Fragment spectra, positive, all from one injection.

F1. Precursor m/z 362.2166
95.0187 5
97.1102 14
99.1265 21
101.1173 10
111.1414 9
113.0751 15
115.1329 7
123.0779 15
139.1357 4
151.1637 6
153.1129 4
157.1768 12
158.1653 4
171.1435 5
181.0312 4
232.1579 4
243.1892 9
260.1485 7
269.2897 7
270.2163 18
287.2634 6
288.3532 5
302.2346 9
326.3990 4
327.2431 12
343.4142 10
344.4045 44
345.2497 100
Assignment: Ion formula C17H32NO7+; adduct and structure open. This scan alone may not settle the call. Much of the strong signal is not assigned to this ion. RT 6.8 min.

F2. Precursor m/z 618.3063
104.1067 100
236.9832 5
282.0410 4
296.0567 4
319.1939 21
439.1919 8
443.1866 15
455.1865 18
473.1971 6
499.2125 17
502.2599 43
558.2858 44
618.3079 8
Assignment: Precursor loses C2H4O2 to 558.2858. Small ions: 104.1067 C5H14NO+. RT 7.0 min.

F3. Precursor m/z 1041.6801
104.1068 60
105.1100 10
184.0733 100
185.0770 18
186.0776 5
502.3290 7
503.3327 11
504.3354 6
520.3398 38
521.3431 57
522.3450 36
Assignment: Best ion formula, uncertain: C52H101N2O14P2+. The selected precursor is its M+2 isotope peak. Estimated probability 0.62. RT 6.9 min.

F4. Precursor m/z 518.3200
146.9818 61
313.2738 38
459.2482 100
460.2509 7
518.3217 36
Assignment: Peaks explained: 459.2482 C21H41NaO7P+, 313.2738 C19H37O3+, 146.9818 C2H5NaO4P+. Tentatively the lipid LPC 16:0 (C24H50NO7P, [M+Na]+). Estimated probability 0.64. RT 7.3 min.

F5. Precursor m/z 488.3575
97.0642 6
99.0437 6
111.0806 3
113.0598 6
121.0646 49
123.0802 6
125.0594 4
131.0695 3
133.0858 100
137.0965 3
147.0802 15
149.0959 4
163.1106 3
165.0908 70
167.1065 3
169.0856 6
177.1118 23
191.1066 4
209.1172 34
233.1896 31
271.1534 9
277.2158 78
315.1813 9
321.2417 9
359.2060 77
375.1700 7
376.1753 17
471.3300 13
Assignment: Fragments: 359.2060 C18H31O7+, 209.1172 C12H17O3+, 165.0908 C10H13O2+, 121.0646 C8H9O+. [M+NH4]+ of C26H46O7, probably CC(C)(C)CC(C)(C)c1ccc(OCCOCCOCCOCCOCCOCCO)cc1. Estimated probability 0.72. RT 6.3 min.
Possible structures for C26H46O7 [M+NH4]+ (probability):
  72% CC(C)(C)CC(C)(C)c1ccc(OCCOCCOCCOCCOCCOCCO)cc1
  28% none of these

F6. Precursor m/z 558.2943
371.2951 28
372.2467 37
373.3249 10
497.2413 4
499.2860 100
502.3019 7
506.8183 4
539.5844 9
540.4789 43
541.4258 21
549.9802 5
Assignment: Ion formula C26H50KNO7P+; adduct and structure open. This ion alone may not settle the call. RT 7.0 min.

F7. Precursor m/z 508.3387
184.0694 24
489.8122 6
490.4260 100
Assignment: Best ion formula, uncertain: C25H51NO7P+. Much of the strong signal is not assigned to this ion. RT 7.2 min.

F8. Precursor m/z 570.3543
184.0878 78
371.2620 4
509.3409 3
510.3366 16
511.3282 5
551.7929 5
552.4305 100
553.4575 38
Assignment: Best ion formula, uncertain: C30H53NO7P+. This scan alone may not settle the call. Much of the strong signal is not assigned to this ion. RT 7.1 min.

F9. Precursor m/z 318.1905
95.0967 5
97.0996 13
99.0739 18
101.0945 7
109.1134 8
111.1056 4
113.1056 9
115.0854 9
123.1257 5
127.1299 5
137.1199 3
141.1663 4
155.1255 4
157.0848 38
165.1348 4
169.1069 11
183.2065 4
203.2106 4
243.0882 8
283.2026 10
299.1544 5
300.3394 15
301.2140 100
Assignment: Ion formula C15H28NO6+; adduct and structure open. This scan alone may not settle the call. Much of the strong signal is not assigned to this ion. RT 6.5 min.

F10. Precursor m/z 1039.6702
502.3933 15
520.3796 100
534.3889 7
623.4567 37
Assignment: Best ion formula, uncertain: C52H101N2O14P2+. This scan alone may not settle the call. Much of the strong signal is not assigned to this ion. RT 6.9 min.

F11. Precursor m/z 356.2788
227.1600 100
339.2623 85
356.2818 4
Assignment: Best ion formula, uncertain: C20H38NO4+. This scan alone may not settle the call. Much of the strong signal is not assigned to this ion. RT 6.4 min.

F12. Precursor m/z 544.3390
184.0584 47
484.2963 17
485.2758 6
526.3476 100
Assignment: Ion formula C28H51NO7P+; adduct and structure open. This scan alone may not settle the call. Much of the strong signal is not assigned to this ion. RT 6.7 min.

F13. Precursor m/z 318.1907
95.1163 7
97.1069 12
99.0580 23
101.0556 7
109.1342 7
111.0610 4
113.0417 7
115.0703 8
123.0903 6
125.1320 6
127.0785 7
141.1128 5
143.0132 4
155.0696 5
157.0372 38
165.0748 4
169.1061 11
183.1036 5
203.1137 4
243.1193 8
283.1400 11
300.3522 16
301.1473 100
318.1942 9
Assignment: Ion formula C15H28NO6+; adduct and structure open. This scan alone may not settle the call. Much of the strong signal is not assigned to this ion. RT 7.1 min.

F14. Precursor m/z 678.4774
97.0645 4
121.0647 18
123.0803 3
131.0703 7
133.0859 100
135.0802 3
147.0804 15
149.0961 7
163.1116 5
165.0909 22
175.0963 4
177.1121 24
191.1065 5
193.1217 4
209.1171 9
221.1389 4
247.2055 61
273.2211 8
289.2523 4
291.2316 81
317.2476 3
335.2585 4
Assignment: Peaks explained: 291.2316 C19H31O2+, 247.2055 C17H27O+, 133.0859 C6H13O3+. [M+NH4]+ of C35H64O11; a weak lead is CCCCCCCCCc1ccc(OCCOCCOCCOCCOCCOCCOCCOCCOCCOCCO)cc1 or something close to it. Estimated probability 0.53. RT 6.5 min.
Possible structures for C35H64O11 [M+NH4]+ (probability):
  34% CCCCCCCCCc1ccc(OCCOCCOCCOCCOCCOCCOCCOCCOCCOCCO)cc1
  6% CC(C)CC(C)CC(C)c1ccc(OCCOCCOCCOCCOCCOCCOCCOCCOCCOCCO)cc1
  6% CCC(C)CCC(CC)c1ccc(OCCOCCOCCOCCOCCOCCOCCOCCOCCOCCO)cc1
  4% CCCCCCC(C)(C)c1ccc(OCCOCCOCCOCCOCCOCCOCCOCCOCCOCCO)cc1
  3% CC(C)CCCCCCc1ccc(OCCOCCOCCOCCOCCOCCOCCOCCOCCOCCO)cc1
  47% none of these

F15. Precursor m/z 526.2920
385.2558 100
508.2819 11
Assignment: Best ion formula, uncertain: C30H36N7O2+. This scan alone may not settle the call. RT 6.6 min.

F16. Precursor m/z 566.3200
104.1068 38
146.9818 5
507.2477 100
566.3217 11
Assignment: Fragments: 507.2477 C25H41NaO7P+, 146.9818 C2H5NaO4P+, 104.1068 C5H14NO+. Likely the lipid LPC 20:4 (C28H50NO7P, [M+Na]+). Estimated probability 0.89. RT 6.7 min.

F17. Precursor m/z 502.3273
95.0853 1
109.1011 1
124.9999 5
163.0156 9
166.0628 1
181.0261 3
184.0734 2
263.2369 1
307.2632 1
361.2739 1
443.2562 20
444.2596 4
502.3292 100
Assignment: Likely the lipid LPC O-18:4 (C26H48NO6P, [M+H]+). Estimated probability 0.87. RT 6.9 min.

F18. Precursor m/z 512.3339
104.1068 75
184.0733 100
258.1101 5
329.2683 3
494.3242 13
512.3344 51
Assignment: Peaks explained: 494.3242 C24H49NO7P+, 258.1101 C8H21NO6P+, 184.0733 C5H15NO4P+, 104.1068 C5H14NO+. Tentatively the lipid LPC 16:0;O (C24H50NO8P, [M+H]+). Estimated probability 0.97. RT 6.7 min.

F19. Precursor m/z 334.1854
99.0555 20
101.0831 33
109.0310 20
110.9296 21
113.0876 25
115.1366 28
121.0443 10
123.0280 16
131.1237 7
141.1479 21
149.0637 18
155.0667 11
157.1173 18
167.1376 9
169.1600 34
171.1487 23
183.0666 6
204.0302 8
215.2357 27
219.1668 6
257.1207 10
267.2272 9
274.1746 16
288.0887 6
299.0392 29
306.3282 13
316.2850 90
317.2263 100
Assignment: Best ion formula, uncertain: C15H28NO7+. This scan alone may not settle the call. Much of the strong signal is not assigned to this ion. RT 6.5 min.

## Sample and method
MS platform: LTQ Velos ETD
Run type: pooled QC
Method: LC-MS/MS lipidomics positive mode
Study: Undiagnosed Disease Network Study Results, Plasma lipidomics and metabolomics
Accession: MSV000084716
